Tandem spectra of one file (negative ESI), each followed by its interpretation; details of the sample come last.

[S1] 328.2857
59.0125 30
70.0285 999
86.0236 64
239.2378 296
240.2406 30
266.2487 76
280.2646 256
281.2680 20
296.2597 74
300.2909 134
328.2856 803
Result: Ion C19H38NO3-, likely [M-H]- of C19H39NO3; structure open. CE 27.5.

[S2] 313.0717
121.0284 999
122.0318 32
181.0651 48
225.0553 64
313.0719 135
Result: Unknown. CE 27.5.

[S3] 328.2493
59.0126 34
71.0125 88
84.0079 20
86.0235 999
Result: Ion formula probably C18H34NO4-. CE 27.5.

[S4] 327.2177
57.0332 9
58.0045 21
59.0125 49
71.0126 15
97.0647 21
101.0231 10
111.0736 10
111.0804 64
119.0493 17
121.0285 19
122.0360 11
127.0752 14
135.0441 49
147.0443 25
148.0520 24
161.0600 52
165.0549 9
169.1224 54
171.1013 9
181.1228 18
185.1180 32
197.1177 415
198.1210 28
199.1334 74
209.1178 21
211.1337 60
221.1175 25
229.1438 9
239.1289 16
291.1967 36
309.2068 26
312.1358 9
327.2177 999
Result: Ion C18H31O5-, likely [M-H]- of C18H32O5; structure open. Class: Fatty Acyls. Confidence 0.96. CE 27.5.
Fragment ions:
  119.0493 C8H7O-
  121.0285 C7H5O2-
  135.0441 C8H7O2-
  147.0443 C9H7O2-
  161.0600 C10H9O2-
  169.1224 C10H17O2-
  181.1228 C11H17O2-
  185.1180 C10H17O3-
  197.1177 C11H17O3-
  199.1334 C11H19O3-
  209.1178 C12H17O3-
  211.1337 C12H19O3-
  291.1967 C18H27O3- (loss of 2 H2O)
  309.2068 C18H29O4- (loss of H2O)
  327.2177 C18H31O5- (precursor)

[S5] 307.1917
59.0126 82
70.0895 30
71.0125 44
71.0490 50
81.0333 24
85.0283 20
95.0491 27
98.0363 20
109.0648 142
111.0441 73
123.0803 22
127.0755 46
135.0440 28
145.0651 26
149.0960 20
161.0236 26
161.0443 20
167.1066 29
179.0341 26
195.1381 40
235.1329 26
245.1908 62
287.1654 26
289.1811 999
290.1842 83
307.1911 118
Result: Losses from the precursor: H2O to 289.1811. Candidate ion formulas, none certain: C18H27O4- (46% of fragment height). If right, neutral C18H28O4, [M-H]-. Under C18H27O4-: assigned ions: 289.1811 C18H25O3-, 245.1908 C17H25O-, 195.1381 C12H19O2-, 127.0755 C7H11O2-. CE 27.5.

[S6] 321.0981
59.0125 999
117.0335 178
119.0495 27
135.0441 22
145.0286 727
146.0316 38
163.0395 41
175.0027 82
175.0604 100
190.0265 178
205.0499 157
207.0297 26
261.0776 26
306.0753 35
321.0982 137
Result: Ion C16H17O7-, likely [M-H]- of C16H18O7; structure open. CE 27.5.

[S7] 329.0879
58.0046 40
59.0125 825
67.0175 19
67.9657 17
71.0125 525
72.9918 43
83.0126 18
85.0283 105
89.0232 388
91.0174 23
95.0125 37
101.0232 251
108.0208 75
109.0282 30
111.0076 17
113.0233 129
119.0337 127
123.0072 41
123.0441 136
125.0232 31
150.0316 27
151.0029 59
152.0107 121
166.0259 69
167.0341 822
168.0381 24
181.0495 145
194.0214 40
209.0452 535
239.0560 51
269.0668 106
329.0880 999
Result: Losses from the precursor: C2H4O2 to 269.0668. Small ions: 166.0259 C6H4N3O3-. CE 27.5.

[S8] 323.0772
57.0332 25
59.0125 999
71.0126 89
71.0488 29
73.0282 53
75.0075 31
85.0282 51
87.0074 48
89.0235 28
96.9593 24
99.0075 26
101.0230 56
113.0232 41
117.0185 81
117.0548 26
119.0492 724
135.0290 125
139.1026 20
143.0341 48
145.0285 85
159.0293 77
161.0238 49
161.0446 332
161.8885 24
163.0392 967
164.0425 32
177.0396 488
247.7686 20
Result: Ion C15H15O8-, likely [M-H]- of C15H16O8; structure open. Class: Cinnamic acids and derivatives. Confidence 0.96. CE 27.5.
Fragment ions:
  117.0185 C4H5O4-
  119.0492 C8H7O-
  135.0290 C4H7O5-
  143.0341 C6H7O4-
  145.0285 C9H5O2-
  159.0293 C6H7O5-
  161.0238 C9H5O3-
  161.0446 C6H9O5-
  163.0392 C9H7O3-
  177.0396 C6H9O6-

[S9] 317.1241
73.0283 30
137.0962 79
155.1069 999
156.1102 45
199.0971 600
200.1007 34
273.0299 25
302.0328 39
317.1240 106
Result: Ion C14H21O8-, likely [M-H]- of C14H22O8; structure open. Confidence 0.89. CE 27.5.
Fragment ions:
  137.0962 C9H13O-
  155.1069 C9H15O2-
  199.0971 C10H15O4-
  317.1240 C14H21O8- (precursor)

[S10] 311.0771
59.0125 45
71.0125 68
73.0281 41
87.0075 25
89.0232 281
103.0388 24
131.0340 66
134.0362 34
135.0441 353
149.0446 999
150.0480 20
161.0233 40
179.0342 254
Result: Ion formula probably C14H15O8-. This spectrum alone may not be enough to confirm it. Confidence 0.65. CE 27.5.
Chance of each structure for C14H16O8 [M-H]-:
  O=C(OC1CC(O)(C(=O)O)CC(O)C1O)c1ccc(O)cc1: 0.15
  O=C(C=Cc1ccco1)OC1(C(=O)O)CC(O)C(O)C(O)C1: 0.03
  something else: 0.82
Fragment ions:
  131.0340 C5H7O4-
  135.0441 C8H7O2-
  149.0446 C5H9O5-
  179.0342 C9H7O4-

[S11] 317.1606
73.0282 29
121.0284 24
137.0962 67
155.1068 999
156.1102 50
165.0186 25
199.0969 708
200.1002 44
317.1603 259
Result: Candidate ion formulas, none certain: C16H21N4O3- (81% of fragment height). CE 27.5.

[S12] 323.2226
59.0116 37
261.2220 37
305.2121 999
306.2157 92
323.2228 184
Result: Losses from the precursor: H2O to 305.2121. Candidate ion formulas, none certain: C19H31O4- (44% of fragment height). If right, neutral C19H32O4, [M-H]-. CE 27.5.

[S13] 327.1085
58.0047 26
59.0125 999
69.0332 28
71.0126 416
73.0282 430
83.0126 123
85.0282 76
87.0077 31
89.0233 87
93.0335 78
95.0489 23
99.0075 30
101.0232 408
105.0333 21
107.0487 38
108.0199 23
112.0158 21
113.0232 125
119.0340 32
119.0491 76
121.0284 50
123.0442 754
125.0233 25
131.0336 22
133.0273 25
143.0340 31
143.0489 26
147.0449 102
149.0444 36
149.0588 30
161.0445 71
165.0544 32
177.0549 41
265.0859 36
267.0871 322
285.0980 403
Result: Ion formula C15H19O8-; adduct and structure open. CE 27.5.

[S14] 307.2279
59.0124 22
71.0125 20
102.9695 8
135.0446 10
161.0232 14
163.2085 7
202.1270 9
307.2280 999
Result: Ion formula probably C19H31O3-. CE 27.5.

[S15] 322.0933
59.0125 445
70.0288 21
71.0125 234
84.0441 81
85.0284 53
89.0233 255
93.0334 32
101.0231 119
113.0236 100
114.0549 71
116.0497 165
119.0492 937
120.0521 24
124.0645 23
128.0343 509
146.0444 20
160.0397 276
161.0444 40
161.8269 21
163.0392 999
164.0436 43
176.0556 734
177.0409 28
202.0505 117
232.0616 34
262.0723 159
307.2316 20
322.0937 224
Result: Ion formula probably C15H16NO7-. Confidence 0.82. CE 27.5.
Fragment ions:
  113.0236 C5H5O3-
  116.0497 C8H6N-
  119.0492 C8H7O-
  128.0343 C5H6NO3-
  160.0397 C9H6NO2-
  163.0392 C9H7O3-
  176.0556 C6H10NO5-
  202.0505 C11H8NO3-
  262.0723 C13H12NO5- (loss of C2H4O2)
  322.0937 C15H16NO7- (precursor)

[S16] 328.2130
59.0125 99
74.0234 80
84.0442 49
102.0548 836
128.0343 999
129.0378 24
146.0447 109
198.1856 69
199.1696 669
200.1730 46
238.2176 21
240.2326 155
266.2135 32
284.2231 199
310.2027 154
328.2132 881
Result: Losses from the precursor: H2O to 310.2027, CO2 to 284.2231, C5H7NO3 to 199.1696. CE 27.5.

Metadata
Species named by the depositors: Dioscorea bulbifera
MS platform: Q Exactive
Project: Reference metabolome of Dioscorea bulbifera, several tissues, redundant spectra removed
